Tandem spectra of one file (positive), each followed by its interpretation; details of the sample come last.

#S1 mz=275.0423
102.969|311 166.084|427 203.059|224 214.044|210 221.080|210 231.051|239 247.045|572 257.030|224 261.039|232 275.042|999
Mass differences fit H2O to 257.030. Observed at 2.6 min.

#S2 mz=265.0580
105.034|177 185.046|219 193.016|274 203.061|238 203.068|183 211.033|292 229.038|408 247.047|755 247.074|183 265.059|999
Mass differences fit H2O to 247.047, 2 H2O to 229.038. Tentative formulas, best first: C8H14N2O6P+, score 0.48; C10H9N4O5+, score 0.20. Observed at 2.6 min.

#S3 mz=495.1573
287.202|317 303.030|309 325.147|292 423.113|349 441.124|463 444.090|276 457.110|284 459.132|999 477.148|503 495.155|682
Mass differences fit H2O to 477.148, 3 H2O to 441.124. Observed at 3.4 min.

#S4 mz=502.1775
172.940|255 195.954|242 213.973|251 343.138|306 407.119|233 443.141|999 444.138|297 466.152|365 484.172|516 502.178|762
Mass differences fit H2O to 484.172. Observed at 4.0 min.

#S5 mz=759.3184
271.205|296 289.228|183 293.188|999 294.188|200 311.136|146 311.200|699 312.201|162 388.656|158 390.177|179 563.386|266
Tentative composition C38H56NaO10S2+. This ion alone may not settle the call. Estimated probability 0.66. Observed at 4.0 min.

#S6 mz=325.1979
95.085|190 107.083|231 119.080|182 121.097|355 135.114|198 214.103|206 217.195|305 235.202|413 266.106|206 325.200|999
By mass alone: 119.080 C4H11N2O2+. Observed at 5.5 min.

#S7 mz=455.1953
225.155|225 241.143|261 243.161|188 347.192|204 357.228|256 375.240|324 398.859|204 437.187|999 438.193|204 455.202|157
Mass differences fit H2O to 437.187. Tentative formulas, best first: C19H37O8P2+, score 0.73; C20H31N4O6S+, score 0.09. If right, neutral C19H36O8P2, [M+H]+. Assuming C19H37O8P2+: fragments: 437.187 C19H35O7P2+, 347.192 C17H33O3P2+, 243.161 C13H23O4+, 241.143 C13H21O4+. Observed at 6.2 min.

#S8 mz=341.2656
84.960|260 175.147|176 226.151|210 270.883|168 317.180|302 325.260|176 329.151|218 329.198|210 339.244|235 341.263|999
Tentative composition C18H38NaO4+. This ion alone may not settle the call. Observed at 6.8 min.

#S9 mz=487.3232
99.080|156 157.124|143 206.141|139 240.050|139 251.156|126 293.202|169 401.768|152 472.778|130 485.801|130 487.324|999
Tentative composition C24H48NaO8+. This ion alone may not settle the call. Some main peaks are unassigned, so the spectrum may be mixed. Observed at 7.5 min.

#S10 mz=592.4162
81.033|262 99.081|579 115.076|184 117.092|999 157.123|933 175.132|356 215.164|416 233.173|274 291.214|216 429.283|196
Tentative formulas, best first: C34H58NO7+, score 0.13. Observed at 8.2 min.

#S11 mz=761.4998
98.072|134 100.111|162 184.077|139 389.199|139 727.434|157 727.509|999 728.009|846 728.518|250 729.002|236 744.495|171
Mass differences fit H2S to 727.509. By mass alone: 100.111 C6H14N+. Observed at 9.3 min.

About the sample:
Organism: Homo sapiens
Instrument: maXis
Run details: time: Week 6; clinical group: healthy; method: reverse phase C18, positive ESI, Maxis Impact II; material: skin swab, armpit
Data set: Lululemon clothes study
Accession: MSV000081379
